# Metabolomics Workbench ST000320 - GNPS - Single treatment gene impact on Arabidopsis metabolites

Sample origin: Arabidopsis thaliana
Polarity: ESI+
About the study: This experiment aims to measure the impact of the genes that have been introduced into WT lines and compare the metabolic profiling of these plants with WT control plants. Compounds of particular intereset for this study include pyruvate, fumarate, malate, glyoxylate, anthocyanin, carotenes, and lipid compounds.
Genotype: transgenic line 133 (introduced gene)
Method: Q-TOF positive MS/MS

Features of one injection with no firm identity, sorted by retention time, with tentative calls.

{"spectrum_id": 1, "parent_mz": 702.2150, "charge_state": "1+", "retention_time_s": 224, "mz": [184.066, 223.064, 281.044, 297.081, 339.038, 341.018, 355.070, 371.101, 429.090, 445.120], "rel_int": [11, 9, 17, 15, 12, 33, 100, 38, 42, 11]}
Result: Likely siloxane background ion. Estimated probability 0.95.

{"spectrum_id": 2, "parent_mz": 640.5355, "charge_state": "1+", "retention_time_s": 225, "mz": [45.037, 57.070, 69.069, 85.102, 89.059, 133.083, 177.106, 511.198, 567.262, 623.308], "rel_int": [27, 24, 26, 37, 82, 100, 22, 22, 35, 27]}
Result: C34H74NO9+; most likely C34H70O9 as [M+NH4]+. No structure assigned. Some main peaks are unassigned, so the spectrum may be mixed.

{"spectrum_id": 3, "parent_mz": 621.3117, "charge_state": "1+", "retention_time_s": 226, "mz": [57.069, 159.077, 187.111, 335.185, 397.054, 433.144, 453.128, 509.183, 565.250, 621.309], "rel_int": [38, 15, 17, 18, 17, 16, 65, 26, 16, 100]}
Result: Ion formula C33H51O7P2+; adduct and structure open. This scan alone may not settle the call.

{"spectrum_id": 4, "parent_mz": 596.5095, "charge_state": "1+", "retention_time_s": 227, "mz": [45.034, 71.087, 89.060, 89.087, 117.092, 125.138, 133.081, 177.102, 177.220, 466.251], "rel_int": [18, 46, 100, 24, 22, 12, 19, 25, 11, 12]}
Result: C32H70NO8+; most likely C32H66O8 as [M+NH4]+. No structure assigned. Some main peaks are unassigned, so the spectrum may be mixed.

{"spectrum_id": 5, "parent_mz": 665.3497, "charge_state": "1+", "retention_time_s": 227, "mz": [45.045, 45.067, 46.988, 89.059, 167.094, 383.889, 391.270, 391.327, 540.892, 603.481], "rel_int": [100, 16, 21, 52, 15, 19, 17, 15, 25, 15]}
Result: By mass alone: 89.059 C4H9O2+. Commonly read as 89.059 (polyethylene glycol unit), though other structures fit. Ranked ion formulas (unconfirmed): C30H53N2O14+, score 0.12.

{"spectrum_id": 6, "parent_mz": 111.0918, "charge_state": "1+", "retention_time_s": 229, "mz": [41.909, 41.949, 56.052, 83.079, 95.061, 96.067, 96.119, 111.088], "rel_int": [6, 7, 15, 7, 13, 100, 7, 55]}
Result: Ranked ion formulas (unconfirmed): C6H11N2+, score 0.14.

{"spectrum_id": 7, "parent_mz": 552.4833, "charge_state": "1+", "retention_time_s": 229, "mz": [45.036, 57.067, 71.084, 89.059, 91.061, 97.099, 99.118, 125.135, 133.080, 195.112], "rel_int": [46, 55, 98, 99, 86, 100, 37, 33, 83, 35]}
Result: Ion formula probably C30H66NO7+. Some main peaks are unassigned, so the spectrum may be mixed.

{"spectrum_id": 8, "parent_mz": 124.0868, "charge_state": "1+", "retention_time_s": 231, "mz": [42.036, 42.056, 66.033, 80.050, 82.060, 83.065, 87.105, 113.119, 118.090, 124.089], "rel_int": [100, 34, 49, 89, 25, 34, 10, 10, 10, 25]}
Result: C6H10N3+; most likely C6H9N3 as [M+H]+. No structure assigned. Some main peaks are unassigned, so the spectrum may be mixed.
